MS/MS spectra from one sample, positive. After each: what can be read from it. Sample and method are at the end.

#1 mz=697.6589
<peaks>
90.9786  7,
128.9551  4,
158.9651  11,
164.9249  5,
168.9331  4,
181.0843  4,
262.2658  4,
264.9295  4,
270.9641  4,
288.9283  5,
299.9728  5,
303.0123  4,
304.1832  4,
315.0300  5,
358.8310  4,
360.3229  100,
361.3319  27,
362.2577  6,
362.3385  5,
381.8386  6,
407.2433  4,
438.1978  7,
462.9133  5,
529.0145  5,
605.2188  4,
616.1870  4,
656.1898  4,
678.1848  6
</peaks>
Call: Composition C44H86N2NaO2+; not identified further. A better scan would help confirm this. Eluted at 6.2 min.
Assigned peaks: 362.3385: C22H45NNaO+ | 360.3229: C22H43NNaO+ | 90.9786: C3NaO2+

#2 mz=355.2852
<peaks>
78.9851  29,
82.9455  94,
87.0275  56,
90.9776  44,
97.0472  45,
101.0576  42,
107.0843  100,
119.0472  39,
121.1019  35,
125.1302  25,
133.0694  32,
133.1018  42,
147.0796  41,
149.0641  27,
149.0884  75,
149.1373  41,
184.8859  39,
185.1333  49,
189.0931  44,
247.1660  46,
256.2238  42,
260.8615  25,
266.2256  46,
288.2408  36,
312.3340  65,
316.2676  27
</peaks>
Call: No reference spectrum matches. Formula: undetermined. By mass alone: 133.1018 C10H13+, 121.1019 C9H13+. Eluted at 6.7 min.

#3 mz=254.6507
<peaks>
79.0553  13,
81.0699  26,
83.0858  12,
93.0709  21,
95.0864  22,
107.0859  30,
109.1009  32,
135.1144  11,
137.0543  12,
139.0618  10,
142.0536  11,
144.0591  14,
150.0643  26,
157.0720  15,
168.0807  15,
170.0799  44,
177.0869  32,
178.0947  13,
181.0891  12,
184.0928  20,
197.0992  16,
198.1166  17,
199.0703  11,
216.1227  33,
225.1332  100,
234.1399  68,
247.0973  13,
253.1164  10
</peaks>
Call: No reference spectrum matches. Formula: undetermined. Eluted at 6.0 min.

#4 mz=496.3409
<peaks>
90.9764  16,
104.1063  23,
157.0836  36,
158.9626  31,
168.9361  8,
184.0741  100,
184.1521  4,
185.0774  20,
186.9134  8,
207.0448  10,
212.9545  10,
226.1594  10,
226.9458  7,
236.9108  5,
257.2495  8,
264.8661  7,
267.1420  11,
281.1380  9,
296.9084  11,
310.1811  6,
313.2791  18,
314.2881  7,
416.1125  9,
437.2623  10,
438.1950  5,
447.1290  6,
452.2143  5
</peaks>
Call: Composition C24H51NO7P+; not identified further. Eluted at 6.2 min.

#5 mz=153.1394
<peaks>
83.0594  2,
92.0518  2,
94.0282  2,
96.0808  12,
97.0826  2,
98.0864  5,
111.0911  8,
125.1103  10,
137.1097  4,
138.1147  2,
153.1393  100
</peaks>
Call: Composition C9H17N2+; not identified further. A better scan would help confirm this. Eluted at 6.9 min.

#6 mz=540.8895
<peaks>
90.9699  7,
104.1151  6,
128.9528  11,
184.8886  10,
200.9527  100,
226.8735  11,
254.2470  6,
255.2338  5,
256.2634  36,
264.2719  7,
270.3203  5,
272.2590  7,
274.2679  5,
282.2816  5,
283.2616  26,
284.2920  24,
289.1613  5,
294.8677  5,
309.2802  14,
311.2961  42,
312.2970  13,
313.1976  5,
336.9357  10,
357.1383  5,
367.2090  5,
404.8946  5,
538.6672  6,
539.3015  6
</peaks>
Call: Likely inorganic or metal-containing ion. A better scan would help confirm this. Eluted at 6.8 min.

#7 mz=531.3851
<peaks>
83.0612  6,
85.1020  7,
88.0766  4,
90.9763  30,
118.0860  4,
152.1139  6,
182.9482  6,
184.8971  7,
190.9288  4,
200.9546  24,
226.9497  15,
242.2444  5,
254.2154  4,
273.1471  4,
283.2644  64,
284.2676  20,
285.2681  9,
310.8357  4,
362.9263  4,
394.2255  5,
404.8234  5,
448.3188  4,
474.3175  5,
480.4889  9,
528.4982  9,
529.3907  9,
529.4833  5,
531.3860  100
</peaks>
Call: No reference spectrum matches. Formula: undetermined. By mass alone: 118.0860 C5H12NO2+, 88.0766 C4H10NO+, 85.1020 C6H13+, 83.0612 C4H7N2+. Eluted at 6.8 min.

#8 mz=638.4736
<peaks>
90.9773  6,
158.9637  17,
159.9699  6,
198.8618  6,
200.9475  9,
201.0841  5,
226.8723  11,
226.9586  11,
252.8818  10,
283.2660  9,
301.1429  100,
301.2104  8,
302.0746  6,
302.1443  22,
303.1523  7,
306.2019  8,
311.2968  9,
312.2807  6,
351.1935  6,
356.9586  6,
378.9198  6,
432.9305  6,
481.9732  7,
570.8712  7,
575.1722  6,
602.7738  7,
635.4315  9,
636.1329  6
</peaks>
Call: Ion formula probably C33H69NO8P+. A better scan would help confirm this. Eluted at 6.5 min.

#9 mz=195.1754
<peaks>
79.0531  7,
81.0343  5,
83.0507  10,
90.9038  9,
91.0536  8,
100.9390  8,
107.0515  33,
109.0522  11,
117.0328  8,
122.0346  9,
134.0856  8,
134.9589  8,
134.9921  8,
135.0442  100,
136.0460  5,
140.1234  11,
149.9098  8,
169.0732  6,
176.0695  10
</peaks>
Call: Composition C13H23O+; not identified further. A better scan would help confirm this. Some main peaks are unassigned, so the spectrum may be mixed. Eluted at 6.1 min.

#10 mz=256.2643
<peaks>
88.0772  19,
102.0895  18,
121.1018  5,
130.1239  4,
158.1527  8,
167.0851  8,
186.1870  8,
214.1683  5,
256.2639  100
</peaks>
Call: Composition C16H34NO+; not identified further. A better scan would help confirm this. Eluted at 6.9 min.

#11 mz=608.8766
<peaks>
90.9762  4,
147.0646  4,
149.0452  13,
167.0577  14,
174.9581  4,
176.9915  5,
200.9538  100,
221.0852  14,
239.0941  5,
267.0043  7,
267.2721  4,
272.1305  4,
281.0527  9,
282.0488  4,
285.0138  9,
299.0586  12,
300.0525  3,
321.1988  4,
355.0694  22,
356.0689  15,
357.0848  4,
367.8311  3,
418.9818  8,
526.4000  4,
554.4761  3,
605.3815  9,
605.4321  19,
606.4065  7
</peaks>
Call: Likely inorganic or metal-containing ion. A better scan would help confirm this. Eluted at 6.7 min.

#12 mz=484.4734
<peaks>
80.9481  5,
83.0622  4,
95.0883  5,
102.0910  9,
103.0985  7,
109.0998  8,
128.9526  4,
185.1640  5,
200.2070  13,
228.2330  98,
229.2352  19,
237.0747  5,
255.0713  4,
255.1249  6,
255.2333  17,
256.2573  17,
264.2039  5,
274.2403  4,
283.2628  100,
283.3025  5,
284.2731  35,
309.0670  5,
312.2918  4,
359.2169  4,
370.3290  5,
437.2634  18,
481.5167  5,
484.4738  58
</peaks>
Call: Ion formula probably C30H62NO3+. Eluted at 6.6 min.
Assigned peaks: 484.4738: C30H62NO3+ precursor | 283.2628: C18H35O2+ | 255.2333: C16H31O2+ | 228.2330: C14H30NO+ | 102.0910: C5H12NO+

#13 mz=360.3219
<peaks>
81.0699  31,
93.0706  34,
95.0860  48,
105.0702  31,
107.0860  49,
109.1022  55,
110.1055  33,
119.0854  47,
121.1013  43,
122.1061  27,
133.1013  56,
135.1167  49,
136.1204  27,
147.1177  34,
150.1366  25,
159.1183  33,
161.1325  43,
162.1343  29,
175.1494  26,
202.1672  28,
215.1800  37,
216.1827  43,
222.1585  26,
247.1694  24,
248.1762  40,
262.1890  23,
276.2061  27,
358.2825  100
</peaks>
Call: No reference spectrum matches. Formula: undetermined. By mass alone: 147.1177 C11H15+, 135.1167 C10H15+, 133.1013 C10H13+, 121.1013 C9H13+, 119.0854 C9H11+, 107.0860 C8H11+, 105.0702 C8H9+, 95.0860 C7H11+, 93.0706 C7H9+, 81.0699 C6H9+. Eluted at 6.0 min.

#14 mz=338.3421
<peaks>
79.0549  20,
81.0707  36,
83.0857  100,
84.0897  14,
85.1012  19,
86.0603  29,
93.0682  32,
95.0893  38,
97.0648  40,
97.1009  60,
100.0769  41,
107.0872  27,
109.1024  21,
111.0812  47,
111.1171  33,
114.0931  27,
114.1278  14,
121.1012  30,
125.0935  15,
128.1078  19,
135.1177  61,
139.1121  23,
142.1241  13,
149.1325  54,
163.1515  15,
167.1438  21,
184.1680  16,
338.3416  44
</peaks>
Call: C22H44NO+; most likely C22H43NO as [M+H]+. No structure assigned. Class: Fatty Acyls. Eluted at 6.1 min.
Assigned peaks: 338.3416: C22H44NO+ precursor | 167.1438: C11H19O+ loss of C11H25N | 149.1325: C11H17+ loss of C11H27NO | 139.1121: C9H15O+ loss of C13H29N | 135.1177: C10H15+ | 128.1078: C7H14NO+ | 121.1012: C9H13+ | 114.1278: C7H16N+ | 111.1171: C8H15+ | 111.0812: C7H11O+ | 97.1009: C7H13+ | 97.0648: C6H9O+ | 86.0603: C4H8NO+ | 85.1012: C6H13+ | 83.0857: C6H11+ | 81.0707: C6H9+ | 79.0549: C6H7+

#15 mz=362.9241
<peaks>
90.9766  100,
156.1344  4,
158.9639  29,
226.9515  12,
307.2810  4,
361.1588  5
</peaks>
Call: Reads as salt cluster ion (C5H5O10Na6+). Eluted at 6.9 min.

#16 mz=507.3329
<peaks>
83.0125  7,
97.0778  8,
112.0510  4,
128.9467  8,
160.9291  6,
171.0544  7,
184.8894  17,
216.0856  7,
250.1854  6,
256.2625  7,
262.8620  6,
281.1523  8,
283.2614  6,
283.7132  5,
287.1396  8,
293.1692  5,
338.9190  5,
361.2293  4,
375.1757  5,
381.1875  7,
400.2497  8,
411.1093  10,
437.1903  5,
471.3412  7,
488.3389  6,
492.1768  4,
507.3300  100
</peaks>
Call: Ion formula probably C29H47O7+. A better scan would help confirm this. Eluted at 6.6 min.

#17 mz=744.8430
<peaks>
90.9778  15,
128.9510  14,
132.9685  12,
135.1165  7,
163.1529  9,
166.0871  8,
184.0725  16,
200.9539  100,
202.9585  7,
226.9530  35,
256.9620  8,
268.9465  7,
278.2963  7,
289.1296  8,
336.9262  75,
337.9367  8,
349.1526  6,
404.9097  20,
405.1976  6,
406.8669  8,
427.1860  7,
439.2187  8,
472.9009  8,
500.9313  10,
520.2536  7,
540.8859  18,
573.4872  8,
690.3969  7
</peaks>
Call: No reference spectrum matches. Formula: undetermined. By mass alone: 166.0871 C9H12NO2+, 135.1165 C10H15+. Eluted at 6.8 min.

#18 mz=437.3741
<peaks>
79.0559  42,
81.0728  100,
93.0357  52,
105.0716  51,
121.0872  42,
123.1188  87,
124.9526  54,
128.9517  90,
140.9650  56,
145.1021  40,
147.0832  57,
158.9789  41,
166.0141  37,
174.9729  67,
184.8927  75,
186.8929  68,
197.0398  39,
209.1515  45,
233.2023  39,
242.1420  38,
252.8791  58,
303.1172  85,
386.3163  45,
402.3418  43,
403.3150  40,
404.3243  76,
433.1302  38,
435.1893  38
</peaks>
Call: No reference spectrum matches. Formula: undetermined. By mass alone: 145.1021 C11H13+. Eluted at 6.4 min.

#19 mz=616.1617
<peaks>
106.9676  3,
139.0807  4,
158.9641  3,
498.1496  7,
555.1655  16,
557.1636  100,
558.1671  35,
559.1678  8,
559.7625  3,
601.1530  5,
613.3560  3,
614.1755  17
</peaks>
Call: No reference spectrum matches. Formula: undetermined. Eluted at 6.6 min.

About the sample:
MS platform: maXis
This injection: time: 72 h anaerobic incubation; method: polar C18 reverse phase, positive ESI, maXis Q-ToF; run type: medium control; medium: reinforced clostridial medium with bile salts; extract: methanol; strain: Gardnerella vaginalis UPII 315_A
Study: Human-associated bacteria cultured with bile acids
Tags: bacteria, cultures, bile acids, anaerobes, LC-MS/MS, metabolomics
